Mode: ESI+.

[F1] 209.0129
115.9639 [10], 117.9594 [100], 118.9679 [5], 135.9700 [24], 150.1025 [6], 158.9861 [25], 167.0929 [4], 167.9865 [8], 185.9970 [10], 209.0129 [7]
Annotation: Reads as inorganic or metal-containing ion. This scan alone may not settle the call. Eluted at 9.3 min.

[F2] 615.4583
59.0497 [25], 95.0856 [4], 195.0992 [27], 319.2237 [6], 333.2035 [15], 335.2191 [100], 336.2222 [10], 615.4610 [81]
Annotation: Ion formula probably C36H64NaO6+. This scan alone may not settle the call. Eluted at 9.1 min.
Peaks:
59.0497 C3H7O+
95.0856 C7H11+
195.0992 C9H16NaO3+
319.2237 C18H32NaO3+
333.2035 C18H30NaO4+
335.2191 C18H32NaO4+
615.4610 C36H64NaO6+ precursor

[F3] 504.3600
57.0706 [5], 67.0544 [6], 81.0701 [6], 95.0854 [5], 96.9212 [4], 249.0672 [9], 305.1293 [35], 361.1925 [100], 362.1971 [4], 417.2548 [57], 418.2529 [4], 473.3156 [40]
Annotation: Fragments with one fitting formula: 81.0701 C6H9+, 67.0544 C5H7+, 57.0706 C4H9+. No confident formula. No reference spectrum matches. Eluted at 9.1 min.

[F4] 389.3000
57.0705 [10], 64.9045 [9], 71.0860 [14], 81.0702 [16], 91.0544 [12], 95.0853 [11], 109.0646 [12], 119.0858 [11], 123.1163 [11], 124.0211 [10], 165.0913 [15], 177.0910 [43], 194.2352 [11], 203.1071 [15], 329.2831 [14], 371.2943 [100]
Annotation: Fragments with one fitting formula: 165.0913 C10H13O2+, 123.1163 C9H15+, 119.0858 C9H11+, 109.0646 C7H9O+, 95.0853 C7H11+, 91.0544 C7H7+, 81.0702 C6H9+, 71.0860 C5H11+, 57.0705 C4H9+. No confident formula. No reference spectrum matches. Eluted at 9.1 min.

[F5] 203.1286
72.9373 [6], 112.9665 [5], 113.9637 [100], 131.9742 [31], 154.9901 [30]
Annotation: Ion formula probably C11H15N4+. This ion alone may not settle the call. Some main peaks are unassigned, so the spectrum may be mixed. Eluted at 8.7 min.

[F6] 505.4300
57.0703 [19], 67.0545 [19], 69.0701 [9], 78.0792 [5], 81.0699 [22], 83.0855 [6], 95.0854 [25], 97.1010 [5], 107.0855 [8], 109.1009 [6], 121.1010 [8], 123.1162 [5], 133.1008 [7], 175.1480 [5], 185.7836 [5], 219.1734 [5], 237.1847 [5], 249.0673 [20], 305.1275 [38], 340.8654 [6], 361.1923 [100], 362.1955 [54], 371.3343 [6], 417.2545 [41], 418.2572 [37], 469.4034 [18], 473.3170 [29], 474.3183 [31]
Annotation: Fragments with one fitting formula: 133.1008 C10H13+, 121.1010 C9H13+, 109.1009 C8H13+, 107.0855 C8H11+, 95.0854 C7H11+, 83.0855 C6H11+, 81.0699 C6H9+, 69.0701 C5H9+, 67.0545 C5H7+, 57.0703 C4H9+. No confident formula. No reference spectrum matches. Eluted at 9.1 min.

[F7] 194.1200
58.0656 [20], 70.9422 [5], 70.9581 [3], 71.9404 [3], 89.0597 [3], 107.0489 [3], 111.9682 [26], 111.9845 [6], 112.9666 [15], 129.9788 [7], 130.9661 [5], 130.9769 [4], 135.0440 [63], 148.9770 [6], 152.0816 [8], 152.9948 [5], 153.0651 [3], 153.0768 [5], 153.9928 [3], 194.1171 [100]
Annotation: Likely formula C11H15NO2 ([M+H]+, ion C11H16NO2+). Eluted at 8.9 min.
Peaks:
58.0656 C3H8N+ (C8H8O2 lost)
107.0489 C7H7O+ (C4H9NO lost)
135.0440 C8H7O2+ (C3H9N lost)
194.1171 C11H16NO2+ precursor

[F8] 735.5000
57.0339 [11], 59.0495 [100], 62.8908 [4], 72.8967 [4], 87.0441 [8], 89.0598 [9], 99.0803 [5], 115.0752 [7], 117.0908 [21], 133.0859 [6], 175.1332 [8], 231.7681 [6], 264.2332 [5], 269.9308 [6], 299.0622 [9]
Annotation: Fragments with one fitting formula: 133.0859 C6H13O3+, 117.0908 C6H13O2+, 115.0752 C6H11O2+, 99.0803 C6H11O+, 89.0598 C4H9O2+, 87.0441 C4H7O2+, 59.0495 C3H7O+, 57.0339 C3H5O+. Ranked ion formulas (unconfirmed): C37H71N2O12+ 0.24. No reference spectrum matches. Eluted at 9.4 min.

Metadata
Source: Mus musculus
Instrument: Q Exactive
Run details: method: C18 reverse phase, positive mode, Q Exactive; strain: C57BL/6N; health: healthy; treatment: control (no sleep deprivation); extract: methanol-water (4:1); material: serum
Project: ONR Primary - plasma
